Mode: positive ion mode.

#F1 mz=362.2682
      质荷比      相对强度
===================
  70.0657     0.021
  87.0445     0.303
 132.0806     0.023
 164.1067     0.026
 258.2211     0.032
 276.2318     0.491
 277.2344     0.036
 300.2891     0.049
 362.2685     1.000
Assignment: Candidate ion formulas, none certain: C22H36NO3+ 0.88. If C22H36NO3+: fragments: 276.2318 C18H30NO+, 258.2211 C18H28N+, 164.1067 C10H14NO+, 132.0806 C9H10N+, 87.0445 C4H7O2+, 70.0657 C4H8N+. CE 27.5.

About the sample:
Species named by the depositors: Houttuynia cordata
Acquired on: Q Exactive
Data set: Reference metabolome of Houttuynia cordata, several tissues, redundant spectra removed
